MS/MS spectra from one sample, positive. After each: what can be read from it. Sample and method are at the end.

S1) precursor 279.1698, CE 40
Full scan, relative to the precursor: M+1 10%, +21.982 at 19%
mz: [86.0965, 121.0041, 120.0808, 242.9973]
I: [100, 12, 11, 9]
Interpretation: Peaks explained: 120.0808 C8H10N+, 86.0965 C5H12N+. Best ion formula, uncertain: C15H23N2O3+. Likely class: Carboxylic acids and derivatives. It comes off at 8.6 min.
Chance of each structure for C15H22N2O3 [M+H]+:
- H-Leu-Phe-OH, CC(C)CC(N)C(=O)NC(Cc1ccccc1)C(=O)O, p=0.30
- none of these, p=0.70

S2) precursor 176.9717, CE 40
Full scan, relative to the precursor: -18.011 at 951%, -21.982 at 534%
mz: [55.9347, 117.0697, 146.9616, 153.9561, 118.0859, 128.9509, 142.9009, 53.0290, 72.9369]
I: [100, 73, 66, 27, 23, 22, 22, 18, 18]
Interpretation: Likely inorganic or metal-containing ion. It comes off at 8.7 min.

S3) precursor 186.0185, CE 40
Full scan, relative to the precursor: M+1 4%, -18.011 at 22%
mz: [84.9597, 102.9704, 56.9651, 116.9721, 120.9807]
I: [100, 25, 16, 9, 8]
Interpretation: Likely inorganic or metal-containing ion. It comes off at 8.7 min.

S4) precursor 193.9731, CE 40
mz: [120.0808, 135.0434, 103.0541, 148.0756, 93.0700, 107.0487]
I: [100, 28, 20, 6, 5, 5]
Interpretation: Unassigned. The spectrum may be mixed. It comes off at 8.7 min.

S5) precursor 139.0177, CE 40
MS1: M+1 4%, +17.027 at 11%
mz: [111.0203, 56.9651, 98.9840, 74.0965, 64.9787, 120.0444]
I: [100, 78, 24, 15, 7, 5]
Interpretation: Likely inorganic or metal-containing ion. A better scan would help confirm this. It comes off at 8.7 min.

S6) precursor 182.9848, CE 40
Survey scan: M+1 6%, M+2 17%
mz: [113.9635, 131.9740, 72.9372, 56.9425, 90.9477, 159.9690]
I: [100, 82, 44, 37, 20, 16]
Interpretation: Likely inorganic or metal-containing ion. It comes off at 8.7 min.

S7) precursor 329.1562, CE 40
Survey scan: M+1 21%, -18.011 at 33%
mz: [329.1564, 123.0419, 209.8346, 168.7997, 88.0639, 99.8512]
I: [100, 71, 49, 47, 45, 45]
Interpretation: Best ion formula, uncertain: C14H26NaO7+. A better scan would help confirm this. Some main peaks are unassigned, so the spectrum may be mixed. It comes off at 8.7 min.

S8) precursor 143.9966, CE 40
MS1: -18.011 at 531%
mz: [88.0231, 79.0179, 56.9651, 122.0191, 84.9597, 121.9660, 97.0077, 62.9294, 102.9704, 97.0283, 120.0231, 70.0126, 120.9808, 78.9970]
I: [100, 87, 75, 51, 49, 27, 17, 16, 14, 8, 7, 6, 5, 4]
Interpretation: Unknown. It comes off at 8.7 min.

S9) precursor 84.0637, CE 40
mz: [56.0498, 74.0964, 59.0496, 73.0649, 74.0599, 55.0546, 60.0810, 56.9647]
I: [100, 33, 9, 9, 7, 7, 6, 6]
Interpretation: C4H7N2+; most likely C4H6N2 as [M+H]+. No structure assigned. The selected precursor is its M+1 isotope peak. The spectrum may be mixed. It comes off at 8.7 min.

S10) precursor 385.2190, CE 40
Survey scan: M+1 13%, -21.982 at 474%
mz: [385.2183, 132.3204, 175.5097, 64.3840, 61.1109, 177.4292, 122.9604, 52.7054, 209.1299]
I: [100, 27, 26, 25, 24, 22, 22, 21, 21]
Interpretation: The ion is C18H34NaO7+. Another ion of the same compound would help confirm this. Some main peaks are unassigned, so the spectrum may be mixed. It comes off at 8.7 min.

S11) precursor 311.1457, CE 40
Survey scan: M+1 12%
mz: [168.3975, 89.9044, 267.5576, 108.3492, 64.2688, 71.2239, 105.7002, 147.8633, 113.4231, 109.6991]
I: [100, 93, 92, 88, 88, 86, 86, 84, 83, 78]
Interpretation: Best ion formula, uncertain: C14H24NaO6+. Another ion of the same compound would help confirm this. Some main peaks are unassigned, so the spectrum may be mixed. It comes off at 8.8 min.

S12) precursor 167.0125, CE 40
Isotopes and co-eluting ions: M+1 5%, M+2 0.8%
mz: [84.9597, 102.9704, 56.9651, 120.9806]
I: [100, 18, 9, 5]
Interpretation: Likely inorganic or metal-containing ion. It comes off at 8.8 min.

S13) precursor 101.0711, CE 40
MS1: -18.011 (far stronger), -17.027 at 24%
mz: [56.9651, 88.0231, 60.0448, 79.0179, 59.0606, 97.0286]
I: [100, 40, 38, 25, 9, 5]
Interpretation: Best ion formula, uncertain: C4H9N2O+. Another ion of the same compound would help confirm this. Some main peaks are unassigned, so the spectrum may be mixed. It comes off at 8.8 min.

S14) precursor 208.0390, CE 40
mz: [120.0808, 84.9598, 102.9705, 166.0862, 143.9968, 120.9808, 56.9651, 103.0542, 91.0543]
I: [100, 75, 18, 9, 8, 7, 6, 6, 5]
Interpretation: Likely inorganic or metal-containing ion. A better scan would help confirm this. The spectrum may be mixed. It comes off at 8.8 min.

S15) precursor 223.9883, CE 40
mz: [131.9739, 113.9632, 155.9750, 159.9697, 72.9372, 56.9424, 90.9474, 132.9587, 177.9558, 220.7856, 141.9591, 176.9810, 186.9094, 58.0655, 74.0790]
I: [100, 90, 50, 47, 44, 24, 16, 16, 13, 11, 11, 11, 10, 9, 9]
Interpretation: Likely inorganic or metal-containing ion. The spectrum may be mixed. It comes off at 8.8 min.

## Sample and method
Organism: Canis lupus familiaris
MS platform: Thermo Q Exactive Orbitrap
Material: serum
Sample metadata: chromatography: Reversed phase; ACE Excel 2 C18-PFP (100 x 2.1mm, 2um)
Study: Canine Diabetes - Preliminary Evaluation of Testing Methods
Repository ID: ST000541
